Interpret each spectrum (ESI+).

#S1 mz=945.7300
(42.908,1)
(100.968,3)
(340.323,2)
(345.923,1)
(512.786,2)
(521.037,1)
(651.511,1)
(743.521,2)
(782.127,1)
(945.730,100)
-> Tentative composition C59H102KO6+. This ion alone may not settle the call. RT = 616 s

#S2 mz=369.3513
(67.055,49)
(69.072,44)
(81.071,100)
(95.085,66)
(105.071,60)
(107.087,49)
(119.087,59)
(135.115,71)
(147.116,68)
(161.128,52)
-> Tentative composition C27H45+. This scan alone may not settle the call. RT = 620 s

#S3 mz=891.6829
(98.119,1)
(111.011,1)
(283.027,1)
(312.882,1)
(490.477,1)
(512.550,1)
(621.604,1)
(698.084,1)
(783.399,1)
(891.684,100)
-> Tentative composition C55H96KO6+. This ion alone may not settle the call. RT = 579 s

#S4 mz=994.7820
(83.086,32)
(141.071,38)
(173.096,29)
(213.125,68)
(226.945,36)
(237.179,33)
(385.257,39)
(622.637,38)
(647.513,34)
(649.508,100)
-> Tentative composition C65H104NO6+. Confidence 0.58. RT = 565 s.
Peaks: 83.086 C6H11+ | 173.096 C12H13O+ | 385.257 C21H37O6+ | 622.637 C45H82+• | 647.513 C39H69NO6+• | 649.508 C42H67NO4+•

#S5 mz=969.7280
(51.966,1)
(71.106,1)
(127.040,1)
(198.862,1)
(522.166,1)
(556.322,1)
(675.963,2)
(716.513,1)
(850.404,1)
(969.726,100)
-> The ion is C61H102KO6+. This ion alone may not settle the call. RT = 613 s

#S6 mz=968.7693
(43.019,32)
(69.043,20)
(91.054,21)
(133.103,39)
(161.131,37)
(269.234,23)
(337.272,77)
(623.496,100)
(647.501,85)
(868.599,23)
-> The ion is C63H102NO6+. RT = 552 s

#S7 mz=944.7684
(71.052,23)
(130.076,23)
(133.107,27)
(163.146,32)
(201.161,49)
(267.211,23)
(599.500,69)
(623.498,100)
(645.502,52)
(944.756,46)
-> Tentative composition C61H102NO6+. RT = 570 s

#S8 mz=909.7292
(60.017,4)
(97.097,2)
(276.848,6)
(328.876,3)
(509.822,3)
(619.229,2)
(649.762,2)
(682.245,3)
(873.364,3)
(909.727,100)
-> The ion is C56H102KO6+. This ion alone may not settle the call. RT = 641 s

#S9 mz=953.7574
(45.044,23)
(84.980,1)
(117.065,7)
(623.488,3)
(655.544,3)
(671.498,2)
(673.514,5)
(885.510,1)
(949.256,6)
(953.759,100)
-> Tentative composition C61H102NaO6+. This ion alone may not settle the call. RT = 597 s

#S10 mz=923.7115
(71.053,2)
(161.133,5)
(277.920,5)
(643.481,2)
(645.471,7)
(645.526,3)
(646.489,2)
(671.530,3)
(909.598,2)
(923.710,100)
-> Tentative composition C59H96NaO6+. This scan alone may not settle the call. RT = 550 s

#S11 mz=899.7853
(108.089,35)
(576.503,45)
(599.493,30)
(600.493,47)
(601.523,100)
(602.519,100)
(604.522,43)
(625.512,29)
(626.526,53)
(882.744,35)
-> The ion is C57H104NO6+. What was isolated is the M+1 isotope of that ion. RT = 611 s

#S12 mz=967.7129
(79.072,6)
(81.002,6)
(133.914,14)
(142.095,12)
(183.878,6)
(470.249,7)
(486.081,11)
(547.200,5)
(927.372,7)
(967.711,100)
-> Tentative composition C61H100KO6+. This ion alone may not settle the call. RT = 575 s

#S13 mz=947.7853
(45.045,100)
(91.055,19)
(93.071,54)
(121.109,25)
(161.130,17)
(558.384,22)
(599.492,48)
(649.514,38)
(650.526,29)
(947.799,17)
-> The ion is C61H104NO6+. What was isolated is the M+1 isotope of that ion. RT = 573 s

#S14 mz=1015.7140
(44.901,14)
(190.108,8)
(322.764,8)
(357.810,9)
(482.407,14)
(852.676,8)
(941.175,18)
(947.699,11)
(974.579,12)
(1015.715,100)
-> Tentative composition C65H100KO6+. This ion alone may not settle the call. RT = 555 s

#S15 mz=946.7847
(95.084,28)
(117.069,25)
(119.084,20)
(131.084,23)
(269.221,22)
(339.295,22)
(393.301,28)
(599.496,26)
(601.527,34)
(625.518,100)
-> The ion is C61H104NO6+. RT = 591 s

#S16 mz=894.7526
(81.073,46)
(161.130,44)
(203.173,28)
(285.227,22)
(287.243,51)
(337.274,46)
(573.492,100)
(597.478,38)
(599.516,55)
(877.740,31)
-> The ion is C57H100NO6+. RT = 568 s

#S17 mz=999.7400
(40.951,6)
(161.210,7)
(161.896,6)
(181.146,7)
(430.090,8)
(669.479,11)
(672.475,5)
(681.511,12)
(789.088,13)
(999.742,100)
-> Tentative composition C65H100NaO6+. This ion alone may not settle the call. RT = 564 s

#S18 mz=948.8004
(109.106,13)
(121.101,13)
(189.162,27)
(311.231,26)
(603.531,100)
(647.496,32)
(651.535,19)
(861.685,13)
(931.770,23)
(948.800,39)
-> The ion is C61H106NO6+. RT = 614 s

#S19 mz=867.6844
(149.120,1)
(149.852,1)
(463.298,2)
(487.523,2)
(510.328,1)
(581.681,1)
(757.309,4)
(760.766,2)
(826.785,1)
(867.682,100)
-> The ion is C53H96KO6+. This ion alone may not settle the call. RT = 601 s

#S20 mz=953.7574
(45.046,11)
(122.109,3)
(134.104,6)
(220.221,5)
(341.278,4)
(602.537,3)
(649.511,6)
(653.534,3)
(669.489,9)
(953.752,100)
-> The ion is C61H102NaO6+. This ion alone may not settle the call. RT = 617 s

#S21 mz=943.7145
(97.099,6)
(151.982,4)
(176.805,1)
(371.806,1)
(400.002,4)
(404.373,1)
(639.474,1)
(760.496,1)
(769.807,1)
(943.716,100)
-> The ion is C59H100KO6+. This ion alone may not settle the call. RT = 597 s

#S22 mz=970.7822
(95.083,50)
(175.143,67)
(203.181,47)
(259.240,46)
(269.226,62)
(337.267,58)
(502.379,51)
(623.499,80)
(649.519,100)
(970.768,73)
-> The ion is C63H104NO6+. RT = 575 s

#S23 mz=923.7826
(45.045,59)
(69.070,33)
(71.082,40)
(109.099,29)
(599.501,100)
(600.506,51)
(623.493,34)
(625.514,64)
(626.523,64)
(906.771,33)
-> Low-mass fragments fit 69.070 C5H9+. RT = 591 s

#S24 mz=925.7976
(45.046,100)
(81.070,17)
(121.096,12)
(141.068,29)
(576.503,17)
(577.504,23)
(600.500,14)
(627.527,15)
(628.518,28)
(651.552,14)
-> Tentative composition C58H105N2O6+. This ion alone may not settle the call. Confidence 0.70. RT = 605 s.
Peaks: 81.070 C6H9+ | 121.096 C4H13N2O2+ | 576.503 C39H64N2O+• | 577.504 C36H67NO4+• | 600.500 C38H66NO4+ | 627.527 C36H71N2O6+ | 628.518 C39H68N2O4+• | 651.552 C40H75O6+

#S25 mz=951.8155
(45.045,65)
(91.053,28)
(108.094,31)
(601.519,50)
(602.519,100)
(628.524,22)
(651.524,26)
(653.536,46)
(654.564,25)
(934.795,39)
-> Tentative composition C61H108NO6+. What was isolated is the M+1 isotope of that ion. RT = 617 s

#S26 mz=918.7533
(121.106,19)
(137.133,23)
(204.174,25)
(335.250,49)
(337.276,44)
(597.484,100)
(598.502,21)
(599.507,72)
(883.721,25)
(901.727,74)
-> The ion is C59H100NO6+. Class: Glycerolipids. Confidence 1.00. RT = 550 s.
Peaks: 137.133 C10H17+ | 204.174 C14H22N+ | 337.276 C24H35N+• | 598.502 C35H68NO6+ | 599.507 C42H65NO+• | 883.721 C59H95O5+ (H2O + NH3 lost) | 901.727 C59H97O6+ (NH3 lost)

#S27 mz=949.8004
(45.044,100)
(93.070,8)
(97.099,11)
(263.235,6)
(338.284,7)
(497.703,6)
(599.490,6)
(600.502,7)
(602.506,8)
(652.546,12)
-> Tentative composition C61H106NO6+. What was isolated is the M+1 isotope of that ion. RT = 597 s

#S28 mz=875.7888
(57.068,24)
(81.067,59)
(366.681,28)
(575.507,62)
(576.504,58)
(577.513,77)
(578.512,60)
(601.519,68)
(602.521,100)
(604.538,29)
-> Tentative composition C55H104NO6+. What was isolated is the M+1 isotope of that ion. RT = 635 s

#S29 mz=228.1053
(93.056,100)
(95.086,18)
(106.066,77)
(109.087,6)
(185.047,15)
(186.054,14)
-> Tentative composition C11H18NO2S+. The call may need more than this one scan. Confidence 0.79. RT = 555 s.
Peaks: 93.056 C6H7N+• | 95.086 C7H11+ | 106.066 C7H8N+

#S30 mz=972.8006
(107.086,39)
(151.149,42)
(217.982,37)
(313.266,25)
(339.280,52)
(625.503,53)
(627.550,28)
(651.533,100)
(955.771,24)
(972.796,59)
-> The ion is C63H106NO6+. RT = 600 s

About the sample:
Organism or sample type: Mus musculus
Preparation in this study: Plasma lipidomics by CSH column LC-QTOF (Agilent 6530B), positive mode, MS/MS of pooled samples.
Study design: Plasma from NOD mice that progressed to type 1 diabetes or stayed non-diabetic was profiled by metabolomics and lipidomics to find biomarkers of beta-cell destruction and disease progression.
Health: non-diabetic
Strain: NOD
Method: CSH lipidomics, positive mode, MS/MS, Agilent 6530B QTOF
Material: plasma
Project: Metabolomics Workbench ST000075 - GNPS - Combined Metabolomics and Lipidomics of Type 1 Diabetes (QTOF)
